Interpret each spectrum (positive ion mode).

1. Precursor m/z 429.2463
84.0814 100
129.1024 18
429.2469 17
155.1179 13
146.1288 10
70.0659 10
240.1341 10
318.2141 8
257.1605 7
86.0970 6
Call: Low-mass fragments fit 155.1179 C8H15N2O+, 146.1288 C6H16N3O+, 129.1024 C6H13N2O+, 86.0970 C5H12N+, 84.0814 C5H10N+. Often a marker: 84.0814 (lysine or pipecolate immonium); isomers are possible. Tentative formulas, best first: C18H33N6O6+ (score 0.24, explains 85%). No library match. Retention 0.6 min.

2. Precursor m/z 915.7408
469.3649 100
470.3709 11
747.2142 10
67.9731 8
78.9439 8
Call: Ion formula probably C58H100NaO6+. (p = 0.88). Retention 7.7 min.
Peak assignments: 469.3649 = C29H50NaO3+

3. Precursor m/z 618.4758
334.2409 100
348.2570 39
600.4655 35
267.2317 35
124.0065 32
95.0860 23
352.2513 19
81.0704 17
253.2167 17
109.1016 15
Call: Ion C34H68NO6S+, likely [M+H]+ of C34H67NO6S; structure open. Class: Fatty Acyls. (p = 0.89). Retention 11.7 min.
Peak assignments: 600.4655 = C34H66NO5S+ (H2O lost); 352.2513 = C17H38NO4S+; 348.2570 = C18H38NO3S+; 334.2409 = C17H36NO3S+; 267.2317 = C17H31O2+; 253.2167 = C16H29O2+; 124.0065 = C2H6NO3S+; 109.1016 = C8H13+; 95.0860 = C7H11+; 81.0704 = C6H9+
Possible structures for C34H67NO6S [M+H]+ (probability): CC(C)CCCCCCCCCCCC(=O)CC(=O)NC(CS(=O)(=O)O)C(O)CCCCCCCCCCCC(C)C (in silico) 10%; none of these 90%

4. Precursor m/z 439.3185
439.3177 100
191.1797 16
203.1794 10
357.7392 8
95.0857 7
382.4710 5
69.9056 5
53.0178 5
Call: Ion formula probably C27H44NaO3+. This scan alone may not settle the call. (p = 0.69). Retention 8.5 min.
Peak assignments: 439.3177 = precursor; 203.1794 = C15H23+; 191.1797 = C14H23+; 95.0857 = C7H11+
Possible structures for C27H44O3 [M+Na]+ (probability): Secalciferol, C=C1CCC(O)CC1=CC=C1CCCC2(C)C1CCC2C(C)CCC(O)C(C)(C)O 20%; Calcitriol, C=C1C(=CC=C2CCCC3(C)C2CCC3C(C)CCCC(C)(C)O)CC(O)CC1O 10%; Tacalcitol, C=C1C(=CC=C2CCCC3(C)C2CCC3C(C)CCC(O)C(C)C)CC(O)CC1O 4%; none of these 66%

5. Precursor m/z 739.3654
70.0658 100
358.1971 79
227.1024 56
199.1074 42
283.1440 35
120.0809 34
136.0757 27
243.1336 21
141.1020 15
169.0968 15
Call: Low-mass fragments fit 136.0757 C8H10NO+, 120.0809 C8H10N+, 70.0658 C4H8N+. Often a marker: 136.0757 (tyrosine immonium), 120.0809 (phenylalanine immonium), 70.0658 (proline immonium); isomers are possible. Formula: undetermined. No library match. Retention 3.4 min.

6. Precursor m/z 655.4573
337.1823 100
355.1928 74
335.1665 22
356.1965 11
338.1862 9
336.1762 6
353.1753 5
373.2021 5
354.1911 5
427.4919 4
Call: Tentative formulas, best first: C41H59N4O3+ (score 0.08, explains 76%). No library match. Retention 7.0 min.

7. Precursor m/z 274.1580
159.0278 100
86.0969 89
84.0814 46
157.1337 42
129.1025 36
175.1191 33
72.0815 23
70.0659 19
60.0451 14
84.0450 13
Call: Low-mass fragments fit 157.1337 C8H17N2O+, 129.1025 C6H13N2O+, 86.0969 C5H12N+, 84.0814 C5H10N+, 84.0450 C4H6NO+, 72.0815 C4H10N+. Often a marker: 86.0969 (leucine or isoleucine immonium), 84.0814 (lysine or pipecolate immonium); isomers are possible. Formula: undetermined. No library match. Retention 0.6 min.

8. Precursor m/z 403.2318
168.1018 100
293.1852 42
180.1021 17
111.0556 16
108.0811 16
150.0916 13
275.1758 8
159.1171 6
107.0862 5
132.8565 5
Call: Ion formula probably C21H31N4O4+. (p = 0.60). Retention 3.7 min.
Peak assignments: 275.1758 = C16H23N2O2+ (C5H8N2O2 lost); 180.1021 = C10H14NO2+; 168.1018 = C9H14NO2+; 159.1171 = C12H15+; 150.0916 = C9H12NO+; 111.0556 = C5H7N2O+; 108.0811 = C7H10N+; 107.0862 = C8H11+

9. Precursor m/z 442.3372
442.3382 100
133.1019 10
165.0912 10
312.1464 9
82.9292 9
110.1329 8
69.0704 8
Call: Ion formula probably C27H46NaO3+. What was isolated is the M+1 isotope of that ion. (p = 0.58). Retention 7.2 min.

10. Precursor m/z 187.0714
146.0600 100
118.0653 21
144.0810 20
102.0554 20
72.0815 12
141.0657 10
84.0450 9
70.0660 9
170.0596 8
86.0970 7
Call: Neutral losses: CH2O2 to 141.0657. Low-mass fragments fit 141.0657 C6H9N2O2+, 118.0653 C8H8N+, 102.0554 C4H8NO2+, 84.0450 C4H6NO+, 72.0815 C4H10N+. Formula: undetermined. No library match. Retention 0.8 min.

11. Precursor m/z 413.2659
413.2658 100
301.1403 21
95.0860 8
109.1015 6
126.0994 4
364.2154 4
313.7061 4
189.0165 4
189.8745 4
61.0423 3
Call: Composition C24H38NaO4+; not identified further. Retention 9.0 min.

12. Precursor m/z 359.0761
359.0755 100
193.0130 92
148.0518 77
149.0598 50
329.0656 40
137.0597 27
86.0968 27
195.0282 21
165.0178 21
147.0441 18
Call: Neutral losses: CH2O to 329.0656. Low-mass fragments fit 86.0968 C5H12N+. Often a marker: 86.0968 (leucine or isoleucine immonium); isomers are possible. Formula: undetermined. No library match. Retention 3.0 min.

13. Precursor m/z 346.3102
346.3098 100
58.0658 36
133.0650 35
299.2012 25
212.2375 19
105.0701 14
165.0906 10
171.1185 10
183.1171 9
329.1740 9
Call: Ion formula probably C23H40NO+. (p = 0.83). Retention 5.9 min.
Peak assignments: 346.3098 = precursor; 212.2375 = C14H30N+ (C9H10O lost); 183.1171 = C14H15+ (C9H25NO lost); 133.0650 = C9H9O+; 105.0701 = C8H9+; 58.0658 = C3H8N+

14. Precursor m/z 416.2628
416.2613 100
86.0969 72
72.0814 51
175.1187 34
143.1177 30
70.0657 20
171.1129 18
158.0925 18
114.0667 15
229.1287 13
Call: Low-mass fragments fit 171.1129 C8H15N2O2+, 158.0925 C6H12N3O2+, 143.1177 C7H15N2O+, 114.0667 C4H8N3O+, 86.0969 C5H12N+, 72.0814 C4H10N+, 70.0657 C4H8N+. Often a marker: 86.0969 (leucine or isoleucine immonium), 70.0657 (proline immonium); isomers are possible. Formula: undetermined. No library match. Retention 2.4 min.

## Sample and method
Sample origin: Rattus norvegicus
Instrument: Q Exactive
Treatment: control diet
Material: feces
Strain: Sprague Dawley
Method: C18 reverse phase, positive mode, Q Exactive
Latitude and longitude as deposited: 42.06 N, 87.67 W
Time: time point 2
Extract: methanol-water methanol-water (1:1)
Study: ONR Primary - Stool and Plasma
Accession: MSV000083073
